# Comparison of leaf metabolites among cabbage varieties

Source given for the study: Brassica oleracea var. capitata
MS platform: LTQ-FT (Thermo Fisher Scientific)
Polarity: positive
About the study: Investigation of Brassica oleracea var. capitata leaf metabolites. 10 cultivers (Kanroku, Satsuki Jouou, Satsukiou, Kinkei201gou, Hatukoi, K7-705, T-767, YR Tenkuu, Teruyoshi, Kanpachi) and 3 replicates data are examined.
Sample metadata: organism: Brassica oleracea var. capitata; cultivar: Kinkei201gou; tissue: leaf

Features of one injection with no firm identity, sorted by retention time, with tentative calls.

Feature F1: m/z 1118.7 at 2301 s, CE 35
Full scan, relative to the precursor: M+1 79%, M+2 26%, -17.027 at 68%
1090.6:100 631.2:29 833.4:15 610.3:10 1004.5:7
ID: Tentative composition C60H96N9O11+. This ion alone may not settle the call.

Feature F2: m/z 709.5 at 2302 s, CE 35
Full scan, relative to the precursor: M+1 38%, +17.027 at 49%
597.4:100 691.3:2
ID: Tentative composition C40H70O8P+. This scan alone may not settle the call.

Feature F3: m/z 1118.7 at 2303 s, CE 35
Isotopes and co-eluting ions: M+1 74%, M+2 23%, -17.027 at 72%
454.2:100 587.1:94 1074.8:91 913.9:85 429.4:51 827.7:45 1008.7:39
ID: Tentative composition C60H96N9O11+. This ion alone may not settle the call.

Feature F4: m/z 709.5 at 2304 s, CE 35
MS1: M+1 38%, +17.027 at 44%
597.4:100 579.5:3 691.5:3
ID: Tentatively CCC=CCC=CCC=CCCCCCCCC(=O)OC(COC(=O)CCCCCCCC=CCC=CCCCCC)COP(=O)(O)OC or a related isomer (C40H69O8P, [M+H]+). This scan alone may not settle the call. (p = 0.69).
Structure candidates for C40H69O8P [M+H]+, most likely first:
- CCC=CCC=CCC=CCCCCCCCCCC(=O)OC(COC(=O)CCCCCCCC=CCC=CCCC)COP(=O)(O)OC, p=0.11
- CCC=CCC=CCC=CCC=CCCCCCCCCC(=O)OC(COC(=O)CCCCCCCC=CCCCC)COP(=O)(O)OC, p=0.07
- CCC=CCC=CCC=CCCCCCCCC(=O)OC(COC(=O)CCCCCCCC=CCC=CCCCCC)COP(=O)(O)OC, p=0.07
- CCC=CCC=CCC=CCC=CCCCCCCC(=O)OC(COC(=O)CCCCCCCC=CCCCCCC)COP(=O)(O)OC, p=0.06
- CCC=CCC=CCC=CCCCCCC(=O)OC(COC(=O)CCCCCCCCCC=CCC=CCCCCC)COP(=O)(O)OC, p=0.05
- not listed, p=0.64

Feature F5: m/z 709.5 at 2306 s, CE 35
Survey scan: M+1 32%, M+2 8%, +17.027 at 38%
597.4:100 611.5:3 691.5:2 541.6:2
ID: Tentative composition C40H70O8P+. This scan alone may not settle the call.

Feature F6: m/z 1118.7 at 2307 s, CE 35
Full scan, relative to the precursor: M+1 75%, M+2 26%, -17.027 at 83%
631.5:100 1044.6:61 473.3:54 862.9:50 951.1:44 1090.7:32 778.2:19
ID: Tentative composition C60H96N9O11+. This ion alone may not settle the call. (p = 0.71)

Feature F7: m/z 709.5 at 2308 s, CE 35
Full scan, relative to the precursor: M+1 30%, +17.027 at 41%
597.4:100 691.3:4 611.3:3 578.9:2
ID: Tentative composition C40H70O8P+. This scan alone may not settle the call.

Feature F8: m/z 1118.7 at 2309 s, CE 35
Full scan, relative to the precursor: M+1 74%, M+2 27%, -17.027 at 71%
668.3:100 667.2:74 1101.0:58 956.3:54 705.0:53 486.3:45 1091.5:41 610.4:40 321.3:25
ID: Tentative composition C60H96N9O11+. This ion alone may not settle the call.
